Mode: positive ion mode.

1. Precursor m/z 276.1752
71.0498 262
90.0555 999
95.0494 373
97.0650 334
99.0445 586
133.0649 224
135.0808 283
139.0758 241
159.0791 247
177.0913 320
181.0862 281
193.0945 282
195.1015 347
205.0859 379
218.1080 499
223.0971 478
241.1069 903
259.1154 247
By mass alone: 90.0555 C3H8NO2+, 71.0498 C4H7O+. No confident formula. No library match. tR 0.8 min.

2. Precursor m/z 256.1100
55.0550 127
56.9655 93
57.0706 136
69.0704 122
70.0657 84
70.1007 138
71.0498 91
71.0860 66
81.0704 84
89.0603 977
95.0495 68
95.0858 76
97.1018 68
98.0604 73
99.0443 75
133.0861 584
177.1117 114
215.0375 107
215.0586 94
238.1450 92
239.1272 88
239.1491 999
Probably not a sample metabolite as such: iron adduct ion, FeC10H25O2Na+. A better scan would help confirm this. tR 0.8 min.

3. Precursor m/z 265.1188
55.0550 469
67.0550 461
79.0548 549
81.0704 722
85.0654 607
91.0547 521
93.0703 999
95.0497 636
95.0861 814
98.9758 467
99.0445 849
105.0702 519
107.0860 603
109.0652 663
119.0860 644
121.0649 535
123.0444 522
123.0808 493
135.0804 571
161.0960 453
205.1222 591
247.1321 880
The ion is C13H17N2O4+. A better scan would help confirm this. tR 0.8 min.
Peaks: 161.0960 C11H13O+ (C2H4N2O3 lost); 135.0804 C9H11O+ (C4H6N2O3 lost); 123.0808 C8H11O+ (C5H6N2O3 lost); 123.0444 C7H7O2+ (C6H10N2O2 lost); 121.0649 C8H9O+ (C5H8N2O3 lost); 119.0860 C9H11+ (C4H6N2O4 lost); 109.0652 C7H9O+ (C6H8N2O3 lost); 107.0860 C8H11+ (C5H6N2O4 lost); 105.0702 C8H9+ (C5H8N2O4 lost); 99.0445 C5H7O2+ (C8H10N2O2 lost); 95.0861 C7H11+ (C6H6N2O4 lost); 95.0497 C6H7O+ (C7H10N2O3 lost); 93.0703 C7H9+ (C6H8N2O4 lost); 91.0547 C7H7+ (C6H10N2O4 lost); 85.0654 C5H9O+ (C8H8N2O3 lost); 81.0704 C6H9+ (C7H8N2O4 lost); 79.0548 C6H7+ (C7H10N2O4 lost); 67.0550 C5H7+ (C8H10N2O4 lost); 55.0550 C4H7+

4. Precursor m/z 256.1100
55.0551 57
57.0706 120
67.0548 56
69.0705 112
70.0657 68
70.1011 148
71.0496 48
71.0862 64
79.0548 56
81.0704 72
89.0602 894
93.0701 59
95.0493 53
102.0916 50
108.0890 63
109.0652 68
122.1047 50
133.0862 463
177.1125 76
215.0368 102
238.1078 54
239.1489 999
Probably not a sample metabolite as such: iron adduct ion, FeC10H25O2Na+. A better scan would help confirm this. tR 0.8 min.

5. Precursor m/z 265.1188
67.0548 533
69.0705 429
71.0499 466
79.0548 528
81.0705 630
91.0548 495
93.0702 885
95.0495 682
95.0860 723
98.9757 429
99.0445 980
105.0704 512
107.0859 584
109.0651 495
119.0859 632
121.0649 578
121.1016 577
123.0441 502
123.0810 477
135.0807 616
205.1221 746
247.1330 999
Tentative composition C13H17N2O4+. A better scan would help confirm this. tR 0.8 min.
Peaks: 135.0807 C9H11O+ (C4H6N2O3 lost); 123.0810 C8H11O+ (C5H6N2O3 lost); 123.0441 C7H7O2+ (C6H10N2O2 lost); 121.1016 C9H13+ (C4H4N2O4 lost); 121.0649 C8H9O+ (C5H8N2O3 lost); 119.0859 C9H11+ (C4H6N2O4 lost); 109.0651 C7H9O+ (C6H8N2O3 lost); 107.0859 C8H11+ (C5H6N2O4 lost); 105.0704 C8H9+ (C5H8N2O4 lost); 99.0445 C5H7O2+ (C8H10N2O2 lost); 95.0860 C7H11+ (C6H6N2O4 lost); 95.0495 C6H7O+ (C7H10N2O3 lost); 93.0702 C7H9+ (C6H8N2O4 lost); 91.0548 C7H7+ (C6H10N2O4 lost); 81.0705 C6H9+ (C7H8N2O4 lost); 79.0548 C6H7+ (C7H10N2O4 lost); 71.0499 C4H7O+ (C9H10N2O3 lost); 69.0705 C5H9+ (C8H8N2O4 lost); 67.0548 C5H7+ (C8H10N2O4 lost)

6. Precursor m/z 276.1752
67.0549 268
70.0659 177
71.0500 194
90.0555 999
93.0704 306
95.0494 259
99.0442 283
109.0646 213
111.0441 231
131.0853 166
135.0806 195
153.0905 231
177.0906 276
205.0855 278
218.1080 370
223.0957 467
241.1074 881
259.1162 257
By mass alone: 131.0853 C10H11+, 93.0704 C7H9+, 90.0555 C3H8NO2+, 71.0500 C4H7O+, 70.0659 C4H8N+, 67.0549 C5H7+. No confident formula. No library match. tR 0.8 min.

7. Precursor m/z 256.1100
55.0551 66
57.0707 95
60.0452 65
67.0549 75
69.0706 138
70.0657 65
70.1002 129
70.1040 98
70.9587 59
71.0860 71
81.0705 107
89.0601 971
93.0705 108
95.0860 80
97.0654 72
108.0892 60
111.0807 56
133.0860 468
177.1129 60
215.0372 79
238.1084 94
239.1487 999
Probably not a sample metabolite as such: iron adduct ion, FeC10H25O2Na+. A better scan would help confirm this. tR 0.8 min.

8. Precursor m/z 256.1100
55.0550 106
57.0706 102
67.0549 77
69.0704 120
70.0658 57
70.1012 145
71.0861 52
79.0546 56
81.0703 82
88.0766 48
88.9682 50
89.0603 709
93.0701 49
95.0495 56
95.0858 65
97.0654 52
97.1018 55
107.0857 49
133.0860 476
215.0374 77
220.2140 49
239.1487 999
Probably not a sample metabolite as such: iron adduct ion, FeC10H25O2Na+. A better scan would help confirm this. tR 0.8 min.

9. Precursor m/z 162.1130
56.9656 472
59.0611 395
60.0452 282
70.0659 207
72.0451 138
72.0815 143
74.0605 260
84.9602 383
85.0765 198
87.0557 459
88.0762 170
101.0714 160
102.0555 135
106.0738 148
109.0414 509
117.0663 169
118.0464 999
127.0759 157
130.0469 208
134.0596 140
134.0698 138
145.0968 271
Tentative composition C7H16NO3+. Some main peaks are unassigned, so the spectrum may be mixed. tR 0.8 min.

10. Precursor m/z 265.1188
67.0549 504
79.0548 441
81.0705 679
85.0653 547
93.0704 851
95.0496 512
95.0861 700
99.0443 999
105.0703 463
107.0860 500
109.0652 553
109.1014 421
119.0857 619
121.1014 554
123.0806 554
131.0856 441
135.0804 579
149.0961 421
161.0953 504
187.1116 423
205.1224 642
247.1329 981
Tentative composition C13H17N2O4+. A better scan would help confirm this. tR 0.8 min.
Peaks: 161.0953 C11H13O+ (C2H4N2O3 lost); 149.0961 C10H13O+ (C3H4N2O3 lost); 135.0804 C9H11O+ (C4H6N2O3 lost); 131.0856 C10H11+ (C3H6N2O4 lost); 123.0806 C8H11O+ (C5H6N2O3 lost); 121.1014 C9H13+ (C4H4N2O4 lost); 119.0857 C9H11+ (C4H6N2O4 lost); 109.1014 C8H13+ (C5H4N2O4 lost); 109.0652 C7H9O+ (C6H8N2O3 lost); 107.0860 C8H11+ (C5H6N2O4 lost); 105.0703 C8H9+ (C5H8N2O4 lost); 99.0443 C5H7O2+ (C8H10N2O2 lost); 95.0861 C7H11+ (C6H6N2O4 lost); 95.0496 C6H7O+ (C7H10N2O3 lost); 93.0704 C7H9+ (C6H8N2O4 lost); 85.0653 C5H9O+ (C8H8N2O3 lost); 81.0705 C6H9+ (C7H8N2O4 lost); 79.0548 C6H7+ (C7H10N2O4 lost); 67.0549 C5H7+ (C8H10N2O4 lost)

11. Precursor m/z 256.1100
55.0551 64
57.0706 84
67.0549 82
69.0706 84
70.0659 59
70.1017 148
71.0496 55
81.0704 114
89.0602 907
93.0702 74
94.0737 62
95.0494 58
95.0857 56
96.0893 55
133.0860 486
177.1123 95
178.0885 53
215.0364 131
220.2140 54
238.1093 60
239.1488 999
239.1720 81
Probably not a sample metabolite as such: iron adduct ion, FeC10H25O2Na+. A better scan would help confirm this. tR 0.8 min.

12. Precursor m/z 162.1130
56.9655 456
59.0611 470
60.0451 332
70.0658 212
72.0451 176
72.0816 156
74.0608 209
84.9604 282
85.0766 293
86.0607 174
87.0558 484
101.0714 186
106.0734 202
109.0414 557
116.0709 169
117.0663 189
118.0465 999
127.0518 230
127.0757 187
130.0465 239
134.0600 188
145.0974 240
Tentative composition C7H16NO3+. Some main peaks are unassigned, so the spectrum may be mixed. tR 0.8 min.

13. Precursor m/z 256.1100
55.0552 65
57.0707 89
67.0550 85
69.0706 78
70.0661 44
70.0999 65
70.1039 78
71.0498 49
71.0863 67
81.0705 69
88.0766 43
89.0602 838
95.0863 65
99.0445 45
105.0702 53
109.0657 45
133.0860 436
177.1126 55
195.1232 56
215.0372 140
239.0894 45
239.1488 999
Probably not a sample metabolite as such: iron adduct ion, FeC10H25O2Na+. A better scan would help confirm this. tR 0.8 min.

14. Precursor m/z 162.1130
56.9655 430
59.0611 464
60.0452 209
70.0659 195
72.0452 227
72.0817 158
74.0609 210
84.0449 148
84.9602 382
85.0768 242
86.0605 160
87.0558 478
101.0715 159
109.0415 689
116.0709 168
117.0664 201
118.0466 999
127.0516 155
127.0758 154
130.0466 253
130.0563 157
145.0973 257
Tentative composition C7H16NO3+. Some main peaks are unassigned, so the spectrum may be mixed. tR 0.8 min.

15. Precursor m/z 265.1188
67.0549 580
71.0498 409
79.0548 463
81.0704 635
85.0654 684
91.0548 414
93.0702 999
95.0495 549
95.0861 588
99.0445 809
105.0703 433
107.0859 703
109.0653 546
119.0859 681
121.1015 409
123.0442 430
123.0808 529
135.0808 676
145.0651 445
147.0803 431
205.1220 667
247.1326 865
[M+H]+ of C13H16N2O4, probably Phenylacetylglutamine, NC(=O)CCC(NC(=O)Cc1ccccc1)C(=O)O. Class: Carboxylic acids and derivatives. A better scan would help confirm this. tR 0.8 min.
Possible structures for C13H16N2O4 [M+H]+ (probability): Phenylacetylglutamine, NC(=O)CCC(NC(=O)Cc1ccccc1)C(=O)O, p=75%; NC(=O)CCC(NC(=O)C=CC1C=CC=C1)C(=O)O (in silico), p=3%; other, p=22%
Peaks: 147.0803 C10H11O+ (C3H6N2O3 lost); 145.0651 C10H9O+ (C3H8N2O3 lost); 135.0808 C9H11O+ (C4H6N2O3 lost); 123.0808 C8H11O+ (C5H6N2O3 lost); 123.0442 C7H7O2+ (C6H10N2O2 lost); 121.1015 C9H13+ (C4H4N2O4 lost); 119.0859 C9H11+ (C4H6N2O4 lost); 109.0653 C7H9O+ (C6H8N2O3 lost); 107.0859 C8H11+ (C5H6N2O4 lost); 105.0703 C8H9+ (C5H8N2O4 lost); 99.0445 C5H7O2+ (C8H10N2O2 lost); 95.0861 C7H11+ (C6H6N2O4 lost); 95.0495 C6H7O+ (C7H10N2O3 lost); 93.0702 C7H9+ (*Cc1ccccc1); 91.0548 C7H7+ benzyl/tropylium; 85.0654 C5H9O+ (C8H8N2O3 lost); 81.0704 C6H9+ (C7H8N2O4 lost); 79.0548 C6H7+ (*c1ccccc1); 71.0498 C4H7O+ (C9H10N2O3 lost); 67.0549 C5H7+ (C8H10N2O4 lost)

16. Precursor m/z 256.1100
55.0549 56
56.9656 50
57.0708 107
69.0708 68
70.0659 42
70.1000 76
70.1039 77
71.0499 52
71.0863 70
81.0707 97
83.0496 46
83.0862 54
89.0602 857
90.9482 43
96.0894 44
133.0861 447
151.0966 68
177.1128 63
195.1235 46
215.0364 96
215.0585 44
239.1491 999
Probably not a sample metabolite as such: iron adduct ion, FeC10H25O2Na+. A better scan would help confirm this. tR 0.8 min.

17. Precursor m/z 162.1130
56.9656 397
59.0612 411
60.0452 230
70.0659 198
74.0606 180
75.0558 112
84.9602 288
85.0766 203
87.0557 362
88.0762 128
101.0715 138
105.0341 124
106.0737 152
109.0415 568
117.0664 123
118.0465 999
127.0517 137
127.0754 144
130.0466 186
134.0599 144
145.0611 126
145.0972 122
Tentative composition C7H16NO3+. Some main peaks are unassigned, so the spectrum may be mixed. tR 0.8 min.

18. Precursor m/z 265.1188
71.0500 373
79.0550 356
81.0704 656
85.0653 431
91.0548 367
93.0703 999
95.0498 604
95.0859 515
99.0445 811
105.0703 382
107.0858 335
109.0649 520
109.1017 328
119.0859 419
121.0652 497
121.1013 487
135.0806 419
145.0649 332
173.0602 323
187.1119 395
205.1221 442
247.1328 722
[M+H]+ of C13H16N2O4, probably Phenylacetylglutamine, NC(=O)CCC(NC(=O)Cc1ccccc1)C(=O)O. A better scan would help confirm this. tR 0.8 min.
Possible structures for C13H16N2O4 [M+H]+ (probability): Phenylacetylglutamine, NC(=O)CCC(NC(=O)Cc1ccccc1)C(=O)O, p=75%; NC(=O)CCC(NC(=O)C=CC1C=CC=C1)C(=O)O (in silico), p=3%; other, p=22%
Peaks: 173.0602 C11H9O2+ (C2H8N2O2 lost); 145.0649 C10H9O+ (C3H8N2O3 lost); 135.0806 C9H11O+ (C4H6N2O3 lost); 121.1013 C9H13+ (C4H4N2O4 lost); 121.0652 C8H9O+ (*C(=O)Cc1ccccc1); 119.0859 C9H11+ (C4H6N2O4 lost); 109.1017 C8H13+ (C5H4N2O4 lost); 109.0649 C7H9O+ (C6H8N2O3 lost); 107.0858 C8H11+ (C5H6N2O4 lost); 105.0703 C8H9+ (C5H8N2O4 lost); 99.0445 C5H7O2+ (C8H10N2O2 lost); 95.0859 C7H11+ (C6H6N2O4 lost); 95.0498 C6H7O+ (C7H10N2O3 lost); 93.0703 C7H9+ (*Cc1ccccc1); 91.0548 C7H7+ benzyl/tropylium; 85.0653 C5H9O+ (C8H8N2O3 lost); 81.0704 C6H9+ (C7H8N2O4 lost); 79.0550 C6H7+ (*c1ccccc1); 71.0500 C4H7O+ (C9H10N2O3 lost)

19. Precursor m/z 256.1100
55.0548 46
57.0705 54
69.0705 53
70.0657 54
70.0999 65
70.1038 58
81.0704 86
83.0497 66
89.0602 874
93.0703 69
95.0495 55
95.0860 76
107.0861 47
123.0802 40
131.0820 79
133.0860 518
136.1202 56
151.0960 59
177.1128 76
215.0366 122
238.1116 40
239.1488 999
Probably not a sample metabolite as such: iron adduct ion, FeC10H25O2Na+. A better scan would help confirm this. tR 0.9 min.

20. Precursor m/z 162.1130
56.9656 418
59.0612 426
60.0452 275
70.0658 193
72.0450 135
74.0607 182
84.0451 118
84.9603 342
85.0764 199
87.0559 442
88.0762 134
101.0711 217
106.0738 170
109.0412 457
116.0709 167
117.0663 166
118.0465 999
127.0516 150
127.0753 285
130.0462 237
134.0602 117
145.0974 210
Tentative composition C7H16NO3+. Some main peaks are unassigned, so the spectrum may be mixed. tR 0.9 min.

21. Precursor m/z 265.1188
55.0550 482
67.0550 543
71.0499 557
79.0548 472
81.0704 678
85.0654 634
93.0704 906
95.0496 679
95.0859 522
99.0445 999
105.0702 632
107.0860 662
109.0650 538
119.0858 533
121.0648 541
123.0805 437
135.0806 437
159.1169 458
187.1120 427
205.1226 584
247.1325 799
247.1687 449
[M+H]+ of C13H16N2O4, probably Phenylacetylglutamine, NC(=O)CCC(NC(=O)Cc1ccccc1)C(=O)O. Class: Carboxylic acids and derivatives. A better scan would help confirm this. tR 0.9 min.
Possible structures for C13H16N2O4 [M+H]+ (probability): Phenylacetylglutamine, NC(=O)CCC(NC(=O)Cc1ccccc1)C(=O)O, p=75%; NC(=O)CCC(NC(=O)C=CC1C=CC=C1)C(=O)O (in silico), p=3%; other, p=22%
Peaks: 159.1169 C12H15+ (CH2N2O4 lost); 135.0806 C9H11O+ (C4H6N2O3 lost); 123.0805 C8H11O+ (C5H6N2O3 lost); 121.0648 C8H9O+ (*C(=O)Cc1ccccc1); 119.0858 C9H11+ (C4H6N2O4 lost); 109.0650 C7H9O+ (C6H8N2O3 lost); 107.0860 C8H11+ (C5H6N2O4 lost); 105.0702 C8H9+ (C5H8N2O4 lost); 99.0445 C5H7O2+ (C8H10N2O2 lost); 95.0859 C7H11+ (C6H6N2O4 lost); 95.0496 C6H7O+ (C7H10N2O3 lost); 93.0704 C7H9+ (*Cc1ccccc1); 85.0654 C5H9O+ (C8H8N2O3 lost); 81.0704 C6H9+ (C7H8N2O4 lost); 79.0548 C6H7+ (*c1ccccc1); 71.0499 C4H7O+ (C9H10N2O3 lost); 67.0550 C5H7+ (C8H10N2O4 lost); 55.0550 C4H7+

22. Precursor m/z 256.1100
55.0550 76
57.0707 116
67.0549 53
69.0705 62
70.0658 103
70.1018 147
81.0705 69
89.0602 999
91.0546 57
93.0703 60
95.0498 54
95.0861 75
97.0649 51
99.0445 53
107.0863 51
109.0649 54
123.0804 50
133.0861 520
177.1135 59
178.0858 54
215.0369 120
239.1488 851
Probably not a sample metabolite as such: iron adduct ion, FeC10H25O2Na+. A better scan would help confirm this. tR 0.9 min.

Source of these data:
Source given for the study: chemicals
Mass spectrometer: Q Exactive Plus
Preparation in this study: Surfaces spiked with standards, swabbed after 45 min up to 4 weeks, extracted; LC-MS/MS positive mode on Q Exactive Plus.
Material: phenylacetyl L-glutamine
Time: 10080 min
Dose: 50 uM
Setting: Floor surface
Data set: Swabbing Project Massive Documents data
Keywords: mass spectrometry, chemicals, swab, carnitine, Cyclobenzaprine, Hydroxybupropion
